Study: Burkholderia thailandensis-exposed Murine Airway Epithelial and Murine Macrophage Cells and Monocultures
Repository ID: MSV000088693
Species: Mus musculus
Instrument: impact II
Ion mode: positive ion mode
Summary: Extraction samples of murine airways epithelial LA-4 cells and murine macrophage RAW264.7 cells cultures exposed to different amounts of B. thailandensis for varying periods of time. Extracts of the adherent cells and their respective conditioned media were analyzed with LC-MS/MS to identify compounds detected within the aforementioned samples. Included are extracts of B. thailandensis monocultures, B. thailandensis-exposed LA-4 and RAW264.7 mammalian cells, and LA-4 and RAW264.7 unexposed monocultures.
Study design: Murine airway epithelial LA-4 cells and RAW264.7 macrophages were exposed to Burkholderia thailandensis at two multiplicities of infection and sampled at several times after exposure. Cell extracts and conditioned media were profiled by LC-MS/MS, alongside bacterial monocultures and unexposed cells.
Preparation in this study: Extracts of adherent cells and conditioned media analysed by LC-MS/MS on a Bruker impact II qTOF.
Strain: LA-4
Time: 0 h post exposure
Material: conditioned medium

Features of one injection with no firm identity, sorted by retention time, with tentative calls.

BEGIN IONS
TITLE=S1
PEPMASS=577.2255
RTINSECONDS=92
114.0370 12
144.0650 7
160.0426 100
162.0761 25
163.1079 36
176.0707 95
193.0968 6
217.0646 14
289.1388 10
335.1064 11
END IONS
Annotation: By mass alone: 163.1079 C6H15N2O3+, 162.0761 C6H12NO4+.

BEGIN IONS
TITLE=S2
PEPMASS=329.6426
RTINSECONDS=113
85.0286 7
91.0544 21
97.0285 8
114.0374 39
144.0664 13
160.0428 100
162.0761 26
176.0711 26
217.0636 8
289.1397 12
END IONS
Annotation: By mass alone: 97.0285 C5H5O2+, 91.0544 C7H7+, 85.0286 C4H5O2+. Commonly read as 91.0544 (benzyl or tropylium), though other structures fit.

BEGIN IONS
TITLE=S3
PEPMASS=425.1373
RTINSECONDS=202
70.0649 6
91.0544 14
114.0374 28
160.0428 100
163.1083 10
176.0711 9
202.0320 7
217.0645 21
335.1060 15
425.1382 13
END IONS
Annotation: Tentative composition C19H25N2O7S+. The call may need more than this one scan.
Candidates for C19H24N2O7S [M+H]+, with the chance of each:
- Furbucillin, CC(C)CC(OC(=O)c1ccco1)C(=O)NC1C(=O)N2C1SC(C)(C)C2C(=O)O 30%
- other 70%
Annotated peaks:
- 425.1382: C19H25N2O7S+ precursor
- 335.1060: C16H19N2O4S+
- 202.0320: C11H8NOS+
- 176.0711: C10H10NO2+
- 163.1083: C6H15N2O3+
- 160.0428: C6H10NO2S+
- 114.0374: C5H8NS+
- 91.0544: C7H7+
- 70.0649: C4H8N+

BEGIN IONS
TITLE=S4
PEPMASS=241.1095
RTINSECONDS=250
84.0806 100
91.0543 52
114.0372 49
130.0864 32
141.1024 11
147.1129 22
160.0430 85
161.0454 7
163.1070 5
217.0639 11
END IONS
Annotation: By mass alone: 141.1024 C7H13N2O+, 91.0543 C7H7+, 84.0806 C5H10N+. Commonly read as 91.0543 (benzyl or tropylium), 84.0806 (lysine or pipecolate immonium), though other structures fit.

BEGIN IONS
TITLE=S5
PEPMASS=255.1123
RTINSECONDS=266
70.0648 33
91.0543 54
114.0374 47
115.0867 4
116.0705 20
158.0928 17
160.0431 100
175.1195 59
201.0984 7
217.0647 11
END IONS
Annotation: By mass alone: 116.0705 C5H10NO2+, 91.0543 C7H7+, 70.0648 C4H8N+. Commonly read as 91.0543 (benzyl or tropylium), 70.0648 (proline immonium), though other structures fit.

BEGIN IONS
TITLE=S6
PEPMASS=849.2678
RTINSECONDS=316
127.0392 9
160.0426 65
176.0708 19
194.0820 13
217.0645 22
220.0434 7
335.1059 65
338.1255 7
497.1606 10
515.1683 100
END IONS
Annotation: [2M+H]+ of C19H24N2O7S; a weak lead is Furbucillin, CC(C)CC(OC(=O)c1ccco1)C(=O)NC1C(=O)N2C1SC(C)(C)C2C(=O)O or something close to it. Another ion of the same compound would help confirm this.
Annotated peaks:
- 220.0434: C11H10NO2S+
- 194.0820: C10H12NO3+
- 176.0708: C10H10NO2+
- 160.0426: C6H10NO2S+
- 127.0392: C6H7O3+

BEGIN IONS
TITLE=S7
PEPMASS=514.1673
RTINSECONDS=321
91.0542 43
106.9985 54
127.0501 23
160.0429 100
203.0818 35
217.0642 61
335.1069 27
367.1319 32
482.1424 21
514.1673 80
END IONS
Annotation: Likely formula C22H31N3O7S2 ([M+H]+, ion C22H32N3O7S2+). Likely class: Carboxylic acids and derivatives.
Annotated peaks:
- 514.1673: C22H32N3O7S2+ precursor
- 482.1424: C21H28N3O6S2+
- 367.1319: C17H23N2O5S+
- 335.1069: C16H19N2O4S+
- 203.0818: C11H11N2O2+
- 160.0429: C6H10NO2S+
- 127.0501: C5H7N2O2+
- 91.0542: C7H7+

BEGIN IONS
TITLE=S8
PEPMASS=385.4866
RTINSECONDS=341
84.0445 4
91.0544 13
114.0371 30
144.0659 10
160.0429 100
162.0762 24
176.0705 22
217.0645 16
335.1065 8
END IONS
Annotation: By mass alone: 162.0762 C6H12NO4+, 144.0659 C6H10NO3+, 91.0544 C7H7+.

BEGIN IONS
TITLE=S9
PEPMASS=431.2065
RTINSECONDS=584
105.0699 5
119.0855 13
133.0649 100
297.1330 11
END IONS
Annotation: Tentative composition C24H31O7+.
Annotated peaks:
- 297.1330: C15H21O6+
- 133.0649: C9H9O+
- 119.0855: C9H11+
- 105.0699: C8H9+

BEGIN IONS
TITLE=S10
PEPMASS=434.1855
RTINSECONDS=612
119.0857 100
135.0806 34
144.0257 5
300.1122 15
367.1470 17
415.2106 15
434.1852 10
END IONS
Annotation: By mass alone: 135.0806 C9H11O+, 119.0857 C9H11+.

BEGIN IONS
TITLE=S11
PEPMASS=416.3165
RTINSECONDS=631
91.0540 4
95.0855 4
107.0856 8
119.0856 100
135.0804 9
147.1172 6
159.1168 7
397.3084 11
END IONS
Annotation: Formula candidates: C26H42NO3+, score 0.48. By mass alone: 159.1168 C12H15+, 147.1172 C11H15+, 135.0804 C9H11O+, 119.0856 C9H11+, 107.0856 C8H11+.

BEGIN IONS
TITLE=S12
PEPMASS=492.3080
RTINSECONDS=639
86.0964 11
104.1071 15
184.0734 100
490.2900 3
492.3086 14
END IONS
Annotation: Tentatively the lipid LPC 16:2 (C24H46NO7P, [M+H]+).
Annotated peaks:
- 492.3086: C24H47NO7P+ precursor
- 184.0734: C5H15NO4P+
- 104.1071: C5H14NO+
- 86.0964: C5H12N+

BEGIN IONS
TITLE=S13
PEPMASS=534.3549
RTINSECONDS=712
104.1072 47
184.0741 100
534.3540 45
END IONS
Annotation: Tentatively the lipid LPC 19:2 (C27H52NO7P, [M+H]+).
Annotated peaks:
- 534.3540: C27H53NO7P+ precursor
- 184.0741: C5H15NO4P+
- 104.1072: C5H14NO+

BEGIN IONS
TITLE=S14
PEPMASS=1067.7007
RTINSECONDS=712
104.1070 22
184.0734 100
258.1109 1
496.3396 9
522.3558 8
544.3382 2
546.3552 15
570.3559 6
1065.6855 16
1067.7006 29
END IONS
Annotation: Tentatively the lipid LPC 19:2 (C27H52NO7P, [2M+H]+). Another ion of the same compound would help confirm this.
Annotated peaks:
- 1067.7006: C54H105N2O14P2+ precursor
- 496.3396: C24H51NO7P+
- 184.0734: C5H15NO4P+
- 104.1070: C5H14NO+

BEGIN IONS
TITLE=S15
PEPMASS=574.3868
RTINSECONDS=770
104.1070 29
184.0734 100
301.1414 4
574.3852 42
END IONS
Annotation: Ion formula C30H57NO7P+; adduct and structure open. Likely class: Glycerophospholipids. A better scan would help confirm this.
Annotated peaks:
- 574.3852: C30H57NO7P+ precursor
- 184.0734: C5H15NO4P+
- 104.1070: C5H14NO+

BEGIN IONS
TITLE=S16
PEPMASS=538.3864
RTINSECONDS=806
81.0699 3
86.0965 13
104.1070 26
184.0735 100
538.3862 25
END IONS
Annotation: Tentatively the lipid LPC 19:0 (C27H56NO7P, [M+H]+).
Annotated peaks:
- 538.3862: C27H57NO7P+ precursor
- 184.0735: C5H15NO4P+
- 104.1070: C5H14NO+
- 86.0965: C5H12N+

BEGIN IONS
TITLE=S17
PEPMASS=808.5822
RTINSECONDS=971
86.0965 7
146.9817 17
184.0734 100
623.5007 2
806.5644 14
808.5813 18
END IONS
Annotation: Likely formula C46H82NO8P ([M+H]+, ion C46H83NO8P+). Likely class: Glycerophospholipids. A better scan would help confirm this.
Annotated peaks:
- 808.5813: C46H83NO8P+ precursor
- 184.0734: C5H15NO4P+
- 86.0965: C5H12N+

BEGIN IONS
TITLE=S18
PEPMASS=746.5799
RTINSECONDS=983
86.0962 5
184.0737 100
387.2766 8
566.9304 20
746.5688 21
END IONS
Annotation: Tentative composition C40H81N3O7P+.
Annotated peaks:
- 387.2766: C20H40N2O3P+
- 184.0737: C5H15NO4P+
- 86.0962: C5H12N+

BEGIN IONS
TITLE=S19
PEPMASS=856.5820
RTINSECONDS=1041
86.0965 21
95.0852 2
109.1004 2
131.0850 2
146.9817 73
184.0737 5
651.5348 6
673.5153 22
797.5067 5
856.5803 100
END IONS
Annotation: Probably PC 40:6, C48H84NO8P, as [M+Na]+.
Annotated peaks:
- 856.5803: C48H84NNaO8P+ precursor
- 651.5348: C43H71O4+
- 146.9817: C2H5NaO4P+
- 86.0965: C5H12N+

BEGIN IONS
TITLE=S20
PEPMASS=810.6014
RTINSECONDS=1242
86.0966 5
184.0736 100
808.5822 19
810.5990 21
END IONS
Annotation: Likely formula C46H84NO8P ([M+H]+, ion C46H85NO8P+). Likely class: Glycerophospholipids.
Annotated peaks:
- 810.5990: C46H85NO8P+ precursor
- 184.0736: C5H15NO4P+
- 86.0966: C5H12N+
